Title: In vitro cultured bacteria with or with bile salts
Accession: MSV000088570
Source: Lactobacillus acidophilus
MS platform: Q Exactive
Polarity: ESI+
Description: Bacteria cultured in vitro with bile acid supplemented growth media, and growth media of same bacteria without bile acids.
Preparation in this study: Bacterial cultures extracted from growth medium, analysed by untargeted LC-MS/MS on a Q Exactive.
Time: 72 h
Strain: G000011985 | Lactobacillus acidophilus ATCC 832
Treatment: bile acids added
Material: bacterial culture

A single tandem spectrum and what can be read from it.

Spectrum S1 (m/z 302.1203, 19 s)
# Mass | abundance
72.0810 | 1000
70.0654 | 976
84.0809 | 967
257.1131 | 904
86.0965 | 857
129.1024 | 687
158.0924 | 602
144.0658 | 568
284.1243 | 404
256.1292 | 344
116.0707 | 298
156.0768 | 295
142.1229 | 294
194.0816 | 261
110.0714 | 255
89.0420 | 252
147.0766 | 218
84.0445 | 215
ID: Ion C11H21NNaO7+, likely [M+Na]+ of C11H21NO7; structure open. Another ion of the same compound would help confirm this. Confidence 0.73.
Fragment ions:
70.0654 C4H8N+
72.0810 C4H10N+
84.0445 C4H6NO+
84.0809 C5H10N+
86.0965 C5H12N+
116.0707 C5H10NO2+ (C6H11NaO5 lost)
142.1229 C8H16NO+ (C3H5NaO6 lost)
144.0658 C6H10NO3+ (C5H11NaO4 lost)
194.0816 C10H12NO3+ (CH9NaO4 lost)
